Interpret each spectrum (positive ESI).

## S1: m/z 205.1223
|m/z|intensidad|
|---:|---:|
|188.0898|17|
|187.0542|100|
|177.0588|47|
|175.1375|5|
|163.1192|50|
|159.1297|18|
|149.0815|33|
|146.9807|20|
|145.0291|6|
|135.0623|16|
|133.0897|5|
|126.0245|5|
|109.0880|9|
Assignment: The ion is C13H17O2+. A better scan would help confirm this. Much of the strong signal is not assigned to this ion. Observed at 6.4 min.

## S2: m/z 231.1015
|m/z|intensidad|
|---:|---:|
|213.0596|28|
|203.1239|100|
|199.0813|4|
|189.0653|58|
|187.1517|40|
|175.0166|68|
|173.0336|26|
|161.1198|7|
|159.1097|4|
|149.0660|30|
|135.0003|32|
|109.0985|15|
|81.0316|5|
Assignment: The ion is C14H15O3+. A better scan would help confirm this. Much of the strong signal is not assigned to this ion. Observed at 6.9 min.

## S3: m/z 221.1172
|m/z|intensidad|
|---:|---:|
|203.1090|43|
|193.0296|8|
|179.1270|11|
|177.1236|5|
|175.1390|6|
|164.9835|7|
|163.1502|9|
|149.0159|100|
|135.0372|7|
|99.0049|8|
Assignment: The ion is C13H17O3+. A better scan would help confirm this. Much of the strong signal is not assigned to this ion. Observed at 6.9 min.

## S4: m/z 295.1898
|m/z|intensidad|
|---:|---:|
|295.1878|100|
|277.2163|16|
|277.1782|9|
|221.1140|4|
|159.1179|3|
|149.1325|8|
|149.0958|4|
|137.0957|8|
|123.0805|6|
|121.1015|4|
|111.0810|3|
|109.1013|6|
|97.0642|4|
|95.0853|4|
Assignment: Losses from the precursor: C6H10O4 to 149.1325. By mass alone: 149.1325 C11H17+, 123.0805 C8H11O+, 109.1013 C8H13+. No confident formula. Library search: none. Observed at 6.2 min.

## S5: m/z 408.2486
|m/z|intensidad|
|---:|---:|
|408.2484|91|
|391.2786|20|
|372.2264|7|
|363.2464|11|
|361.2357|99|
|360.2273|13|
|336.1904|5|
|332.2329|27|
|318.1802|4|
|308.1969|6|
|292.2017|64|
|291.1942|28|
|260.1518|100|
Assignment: Formula candidates: C21H34N3O5+ (score 0.55, explains 77%). The first would be C21H33N3O5 as [M+H]+. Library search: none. Observed at 6.8 min.

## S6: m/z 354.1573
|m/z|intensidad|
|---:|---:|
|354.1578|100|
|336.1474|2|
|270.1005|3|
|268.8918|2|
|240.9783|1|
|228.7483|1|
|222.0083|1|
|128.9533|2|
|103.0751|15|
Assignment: Losses from the precursor: H2O to 336.1474. By mass alone: 103.0751 C5H11O2+. Formula candidates: C17H25ClN3O3+ (score 0.21, explains 65%). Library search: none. Observed at 7.0 min.

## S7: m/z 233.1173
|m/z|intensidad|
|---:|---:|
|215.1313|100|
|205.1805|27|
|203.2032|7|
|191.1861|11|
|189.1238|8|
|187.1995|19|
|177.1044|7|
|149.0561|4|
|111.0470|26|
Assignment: The ion is C14H17O3+. A better scan would help confirm this. Much of the strong signal is not assigned to this ion. Observed at 6.7 min.

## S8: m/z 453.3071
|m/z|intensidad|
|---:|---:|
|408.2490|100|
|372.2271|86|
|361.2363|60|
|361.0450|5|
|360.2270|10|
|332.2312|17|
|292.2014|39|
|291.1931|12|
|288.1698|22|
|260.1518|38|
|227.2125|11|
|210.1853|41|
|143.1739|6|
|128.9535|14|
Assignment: Losses from the precursor: C2H7N to 408.2490. Formula candidates: C23H41N4O5+ (score 0.32, explains 73%). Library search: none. Observed at 6.8 min.

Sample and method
Organism or sample type: Homo sapiens
MS platform: LTQ Orbitrap Velos
Material: Calu-3 2B4 cells
Time: 0 hours
Treatment: MERS-CoV expressing RFP infection
Method: lipidomics, positive mode
Dataset: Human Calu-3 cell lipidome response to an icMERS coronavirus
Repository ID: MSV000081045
